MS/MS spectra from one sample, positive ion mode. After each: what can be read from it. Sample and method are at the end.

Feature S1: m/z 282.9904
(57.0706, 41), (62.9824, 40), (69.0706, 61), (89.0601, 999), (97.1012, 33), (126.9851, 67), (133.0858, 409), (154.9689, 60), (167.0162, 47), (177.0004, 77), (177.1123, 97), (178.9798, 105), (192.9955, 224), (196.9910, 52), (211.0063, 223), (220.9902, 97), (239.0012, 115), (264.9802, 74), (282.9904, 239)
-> Neutral losses: CO2 to 239.0012. Low-mass fragments fit 69.0706 C5H9+. Retention time: 0.3 min.

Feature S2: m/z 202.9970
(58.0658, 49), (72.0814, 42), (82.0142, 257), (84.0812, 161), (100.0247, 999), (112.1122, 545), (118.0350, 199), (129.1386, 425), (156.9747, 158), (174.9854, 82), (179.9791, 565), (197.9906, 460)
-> Unassigned. Retention time: 0.6 min.

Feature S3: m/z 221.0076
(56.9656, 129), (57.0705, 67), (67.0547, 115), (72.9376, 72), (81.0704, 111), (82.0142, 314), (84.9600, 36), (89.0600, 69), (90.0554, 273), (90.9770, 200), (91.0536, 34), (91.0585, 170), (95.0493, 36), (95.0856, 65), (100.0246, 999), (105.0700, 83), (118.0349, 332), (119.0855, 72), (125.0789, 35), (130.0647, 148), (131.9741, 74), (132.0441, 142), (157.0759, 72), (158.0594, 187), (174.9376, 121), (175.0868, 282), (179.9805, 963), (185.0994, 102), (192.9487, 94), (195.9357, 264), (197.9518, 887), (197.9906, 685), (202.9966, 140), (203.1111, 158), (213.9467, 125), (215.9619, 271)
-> Neutral losses: H2O to 202.9966. Retention time: 0.5 min.

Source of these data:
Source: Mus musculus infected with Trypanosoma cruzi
MS platform: q-exactive plus
Health: chronic Chagas disease
Material: left ventricle, outer wall
Treatment: Trypanosoma cruzi infection
Dataset: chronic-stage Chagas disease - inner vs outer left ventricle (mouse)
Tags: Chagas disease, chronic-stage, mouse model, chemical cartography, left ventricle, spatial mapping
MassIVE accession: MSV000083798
